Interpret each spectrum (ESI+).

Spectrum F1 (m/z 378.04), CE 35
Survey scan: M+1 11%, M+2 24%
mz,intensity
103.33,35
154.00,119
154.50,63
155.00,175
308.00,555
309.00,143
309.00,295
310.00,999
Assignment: Tentative composition C15H17Cl3N3O2+. The selected precursor is its M+2 isotope peak. Observed at 703 s.

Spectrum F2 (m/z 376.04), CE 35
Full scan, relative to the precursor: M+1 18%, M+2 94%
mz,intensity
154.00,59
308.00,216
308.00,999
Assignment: C15H16Cl3N3O2, seen as [M+H]+; assigned to Prochloraz, CCCN(CCOc1c(Cl)cc(Cl)cc1Cl)C(=O)n1ccnc1. This scan alone may not settle the call. Estimated probability 0.91. Observed at 707 s.
Chance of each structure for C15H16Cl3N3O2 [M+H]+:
- Prochloraz, CCCN(CCOc1c(Cl)cc(Cl)cc1Cl)C(=O)n1ccnc1: 0.91
- not listed: 0.09

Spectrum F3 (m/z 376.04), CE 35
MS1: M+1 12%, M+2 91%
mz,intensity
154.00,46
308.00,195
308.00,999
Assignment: C15H16Cl3N3O2, seen as [M+H]+; assigned to Prochloraz, CCCN(CCOc1c(Cl)cc(Cl)cc1Cl)C(=O)n1ccnc1. This scan alone may not settle the call. Estimated probability 0.91. Observed at 715 s.
Chance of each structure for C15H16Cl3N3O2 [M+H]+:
- Prochloraz, CCCN(CCOc1c(Cl)cc(Cl)cc1Cl)C(=O)n1ccnc1: 0.91
- not listed: 0.09

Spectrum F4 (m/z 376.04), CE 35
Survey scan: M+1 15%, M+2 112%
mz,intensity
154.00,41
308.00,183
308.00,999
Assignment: Tentative composition C15H17Cl3N3O2+. This spectrum alone may not be enough to confirm it. Estimated probability 0.50. Observed at 727 s.
Chance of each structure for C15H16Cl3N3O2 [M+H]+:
- Prochloraz, CCCN(CCOc1c(Cl)cc(Cl)cc1Cl)C(=O)n1ccnc1: 0.33
- not listed: 0.67

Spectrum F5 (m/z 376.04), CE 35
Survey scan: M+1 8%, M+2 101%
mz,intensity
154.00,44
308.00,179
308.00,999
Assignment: Tentative composition C15H17Cl3N3O2+. This spectrum alone may not be enough to confirm it. Estimated probability 0.54. Observed at 733 s.
Chance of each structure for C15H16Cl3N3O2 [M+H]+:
- Prochloraz, CCCN(CCOc1c(Cl)cc(Cl)cc1Cl)C(=O)n1ccnc1: 0.33
- not listed: 0.67

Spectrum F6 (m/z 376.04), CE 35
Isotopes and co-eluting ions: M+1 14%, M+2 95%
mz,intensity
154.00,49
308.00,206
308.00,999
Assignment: Likely Prochloraz, CCCN(CCOc1c(Cl)cc(Cl)cc1Cl)C(=O)n1ccnc1 (C15H16Cl3N3O2, [M+H]+). Likely class: Phenol ethers. This scan alone may not settle the call. Estimated probability 0.88. Observed at 778 s.
Chance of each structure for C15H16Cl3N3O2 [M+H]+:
- Prochloraz, CCCN(CCOc1c(Cl)cc(Cl)cc1Cl)C(=O)n1ccnc1: 0.88
- not listed: 0.12

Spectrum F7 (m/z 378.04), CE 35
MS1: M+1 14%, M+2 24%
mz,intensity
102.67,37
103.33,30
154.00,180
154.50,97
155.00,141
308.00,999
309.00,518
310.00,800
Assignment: Ion formula C15H17Cl3N3O2+; adduct and structure open. The selected precursor is its M+2 isotope peak. Observed at 789 s.

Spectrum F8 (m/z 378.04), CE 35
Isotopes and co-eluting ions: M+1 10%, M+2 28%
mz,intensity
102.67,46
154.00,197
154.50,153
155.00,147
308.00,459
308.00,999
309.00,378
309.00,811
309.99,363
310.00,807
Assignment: Ion formula C15H17Cl3N3O2+; adduct and structure open. The selected precursor is its M+2 isotope peak. Observed at 797 s.

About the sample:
Source given for the study: Lotus japonicus
Acquired on: LTQ-FT (Thermo Fisher Scientific)
This injection: ecotype: MG-20; tissue: stem; organism: Lotus japonicus
Title: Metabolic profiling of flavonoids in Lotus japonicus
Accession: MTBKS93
